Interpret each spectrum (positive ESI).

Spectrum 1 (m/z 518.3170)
87.0442 17 "C4H7O2+" / 89.0598 44 "C4H9O2+" / 99.0443 32 "C5H7O2+" / 113.0598 100 "C6H9O2+" / 117.0545 19 "C5H9O3+" / 131.0702 5 "C6H11O3+"
133.0859 26 "C6H13O3+" / 157.0861 5 "C8H13O3+" / 173.0579 2 / 175.0962 3 / 222.1148 3 / 237.1579 4
279.7751 3 / 304.3138 3 / 436.2640 3 / 486.8248 3
Assignment: Ion C22H48NO12+, likely [M+NH4]+ of C22H44O12; structure open. Confidence 0.85. RT 285 s.

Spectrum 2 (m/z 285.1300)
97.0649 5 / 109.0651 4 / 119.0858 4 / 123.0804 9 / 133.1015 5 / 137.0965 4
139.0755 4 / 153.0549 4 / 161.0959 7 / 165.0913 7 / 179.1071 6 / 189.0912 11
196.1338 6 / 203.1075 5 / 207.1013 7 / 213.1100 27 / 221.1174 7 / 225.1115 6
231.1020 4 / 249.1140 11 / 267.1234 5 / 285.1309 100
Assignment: By mass alone: 161.0959 C11H13O+, 133.1015 C10H13+, 123.0804 C8H11O+, 119.0858 C9H11+, 109.0651 C7H9O+, 97.0649 C6H9O+. Formula: undetermined. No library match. RT 279 s.

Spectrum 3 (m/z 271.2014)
81.0700 6 "C6H9+" / 83.0493 5 "C5H7O+" / 89.0598 6 / 95.0857 5 "C7H11+" / 100.1121 25 "C6H14N+" / 123.0808 12 "C8H11O+"
135.0804 6 "C9H11O+" / 142.1229 13 "C8H16NO+" / 147.0808 11 "C10H11O+" / 151.0755 6 / 159.1499 23 "C8H19N2O+" / 165.0911 12
179.0703 6 / 179.1062 6 "C11H15O2+" / 189.0912 15 / 207.1015 6 / 211.0954 6 / 227.2122 100 "C13H27N2O+"
235.0957 11 / 253.1094 13 / 254.1676 6 / 271.2052 11
Assignment: Ion C14H27N2O3+, likely [M+H]+ of C14H26N2O3; structure open. Likely class: Carboxylic acids and derivatives. This scan alone may not settle the call. Confidence 0.80. RT 177 s.

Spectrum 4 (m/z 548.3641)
86.0967 3 / 87.0443 4 / 89.0598 100 "C4H9O2+" / 103.0754 3 / 104.1071 19 / 117.0915 2
120.0746 2 / 131.0705 2 / 133.0860 83 "C6H13O3+" / 177.1124 27 "C8H17O4+" / 184.0739 2 / 221.1384 3
224.7919 2 / 291.1963 4 / 309.2063 8 / 365.2324 19 / 415.2551 16 "C18H39O10+" / 422.8692 2
447.3482 5 / 457.0562 2 / 489.2265 23 / 548.3649 2 "C24H54NO12+ precursor"
Assignment: Ion C24H54NO12+, likely [M+NH4]+ of C24H50O12; structure open. Likely class: Organooxygen compounds. Confidence 0.90. RT 300 s.
Structure candidates for C24H50O12 [M+NH4]+, most likely first: 0.13 CCOCCOCCOCCOCCOCCOCCOCCOCCOCCOCCOCCO (in silico); 0.87 other

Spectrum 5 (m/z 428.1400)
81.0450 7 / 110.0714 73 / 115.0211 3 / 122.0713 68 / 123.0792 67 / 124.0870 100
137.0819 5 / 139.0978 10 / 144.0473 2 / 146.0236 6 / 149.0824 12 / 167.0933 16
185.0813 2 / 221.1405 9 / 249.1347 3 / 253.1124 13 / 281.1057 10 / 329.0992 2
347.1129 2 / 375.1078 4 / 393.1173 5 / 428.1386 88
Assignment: By mass alone: 167.0933 C7H11N4O+, 149.0824 C7H9N4+, 139.0978 C6H11N4+, 137.0819 C6H9N4+, 124.0870 C6H10N3+, 122.0713 C6H8N3+, 110.0714 C5H8N3+, 81.0450 C4H5N2+. Often a marker: 110.0714 (histidine immonium); isomers are possible. Formula: undetermined. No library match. RT 233 s.

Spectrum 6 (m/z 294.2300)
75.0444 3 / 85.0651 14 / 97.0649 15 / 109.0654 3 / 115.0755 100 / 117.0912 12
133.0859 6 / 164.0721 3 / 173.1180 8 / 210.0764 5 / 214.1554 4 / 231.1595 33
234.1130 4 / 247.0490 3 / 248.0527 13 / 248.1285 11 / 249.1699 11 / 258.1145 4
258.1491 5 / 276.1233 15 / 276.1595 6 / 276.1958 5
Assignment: By mass alone: 85.0651 C5H9O+. Formula: undetermined. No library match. RT 267 s.

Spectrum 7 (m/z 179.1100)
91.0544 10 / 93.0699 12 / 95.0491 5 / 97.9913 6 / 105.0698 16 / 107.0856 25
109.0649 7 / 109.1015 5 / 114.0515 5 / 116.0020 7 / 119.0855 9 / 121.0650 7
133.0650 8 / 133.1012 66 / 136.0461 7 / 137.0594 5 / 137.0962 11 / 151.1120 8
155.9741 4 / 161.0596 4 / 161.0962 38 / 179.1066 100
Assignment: Formula: undetermined. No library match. RT 269 s.

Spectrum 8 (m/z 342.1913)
81.0700 22 "C6H9+" / 86.0964 14 "C5H12N+" / 89.0599 17 "C4H9O2+" / 103.0754 33 "C5H11O2+" / 149.0976 19 / 211.8820 17
212.1437 21 "C15H18N+" / 213.1521 33 "C15H19N+•" / 217.1228 18 "C14H17O2+" / 233.1170 29 "C14H17O3+" / 243.0778 18 / 261.1124 36 "C15H17O4+"
264.0979 15 / 279.1232 32 "C15H19O5+" / 306.1698 100 "C17H24NO4+" / 307.1162 92 / 314.1735 69 "C16H26O6+•" / 318.9672 22
324.1466 25 / 325.1285 33
Assignment: Tentative composition C17H28NO6+. This ion alone may not settle the call. Confidence 0.64. RT 282 s.

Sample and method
Sample origin: Pseudo-nitzschia subpacifica
MS platform: Q-Exactive
Preparation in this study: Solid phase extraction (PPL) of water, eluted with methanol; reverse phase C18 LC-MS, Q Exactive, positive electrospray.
Material: culture dissolved organic matter
Extract: unfiltered
Study: Pseudonitzschia Metabolomes
